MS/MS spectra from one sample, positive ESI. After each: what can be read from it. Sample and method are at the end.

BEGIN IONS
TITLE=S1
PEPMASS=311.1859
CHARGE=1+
57.070 20 C4H9+
95.086 11 C7H11+
107.086 8 C8H11+
153.054 8 C8H9O3+
191.107 7 C12H15O2+
209.117 100 C12H17O3+
210.120 10
237.112 94 C13H17O4+ (loss of C4H10O)
238.116 11
248.901 9
255.123 19 C13H19O5+ (loss of C4H8)
293.175 7 C17H25O4+ (loss of H2O)
293.212 10
311.185 8 precursor
END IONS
Likely formula C17H26O5 ([M+H]+, ion C17H27O5+). Estimated probability 0.79. tR 4.4 min.

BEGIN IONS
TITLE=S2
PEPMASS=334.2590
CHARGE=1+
71.086 19 C5H11+
83.086 9 C6H11+
95.085 12 C7H11+
97.101 11 C7H13+
99.081 29 C6H11O+
109.101 19 C8H13+
123.117 11 C9H15+
179.180 8 C13H23+
189.164 21 C14H21+
207.175 11 C14H23O+
243.196 38 C14H27O3+ (loss of C3H9NO2)
244.200 8
299.222 100 C17H31O4+ (loss of H2O + NH3)
300.226 20
END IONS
Likely formula C17H32O5 ([M+NH4]+, ion C17H36NO5+). Estimated probability 0.99. tR 4.4 min.

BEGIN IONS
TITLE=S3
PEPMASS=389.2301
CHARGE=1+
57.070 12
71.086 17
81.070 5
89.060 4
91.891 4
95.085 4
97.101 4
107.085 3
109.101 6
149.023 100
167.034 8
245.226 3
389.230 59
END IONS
Tentative formulas, best first: C21H34NaO5+, score 0.18. Low-mass fragments fit 109.101 C8H13+, 81.070 C6H9+, 71.086 C5H11+. tR 5.0 min.

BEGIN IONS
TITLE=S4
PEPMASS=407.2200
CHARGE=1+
92.111 4
107.876 4
114.034 4
126.071 4
133.065 100 C9H9O+
134.068 13
235.133 5 C14H19O3+
266.199 5
334.834 4
339.192 8
357.242 4
407.222 5 precursor
END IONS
Best ion formula, uncertain: C21H36KO5+. tR 5.3 min.

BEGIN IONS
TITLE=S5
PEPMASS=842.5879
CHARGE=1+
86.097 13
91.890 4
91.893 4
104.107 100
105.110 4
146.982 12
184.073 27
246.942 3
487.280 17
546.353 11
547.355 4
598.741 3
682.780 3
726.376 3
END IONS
Low-mass fragments fit 104.107 C5H14NO+, 86.097 C5H12N+. Often a marker: 104.107 (choline); isomers are possible. tR 5.6 min.

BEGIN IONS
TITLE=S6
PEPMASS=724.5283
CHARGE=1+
67.055 55 C5H7+
69.070 32 C5H9+
79.054 31 C6H7+
81.070 74 C6H9+
83.086 29 C6H11+
93.070 32 C7H9+
95.086 63 C7H11+
109.101 33 C8H13+
119.086 26 C9H11+
133.101 26 C10H13+
335.258 28 C21H35O3+
337.274 100 C21H37O3+
361.274 42 C23H37O3+
390.277 27 C20H41NO4P+
END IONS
Likely the lipid PE O-36:5 (C41H74NO7P, [M+H]+). Estimated probability 0.82. tR 6.5 min.

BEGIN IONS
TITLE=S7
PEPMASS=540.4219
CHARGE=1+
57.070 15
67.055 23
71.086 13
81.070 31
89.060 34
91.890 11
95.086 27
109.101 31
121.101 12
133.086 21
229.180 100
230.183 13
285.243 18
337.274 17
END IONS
Low-mass fragments fit 133.086 C6H13O3+, 121.101 C9H13+, 109.101 C8H13+, 95.086 C7H11+, 89.060 C4H9O2+, 81.070 C6H9+, 71.086 C5H11+, 67.055 C5H7+, 57.070 C4H9+. Often a marker: 133.086 (polyethylene glycol unit), 89.060 (polyethylene glycol unit); isomers are possible. tR 7.4 min.

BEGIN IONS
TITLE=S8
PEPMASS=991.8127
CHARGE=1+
91.891 15
216.269 6
254.018 6
285.241 6
507.368 10 C30H51O6+
507.402 100 C29H56NaO5+
508.405 30
509.465 6
528.496 6
544.016 6
579.327 6
587.570 6
781.344 6
975.266 7
END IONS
Best ion formula, uncertain: C58H112NaO10+. tR 8.3 min.

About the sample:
Source: Homo sapiens
Mass spectrometer: Q Exactive
Material: human milk
Keywords: Human milk, Breastmilk
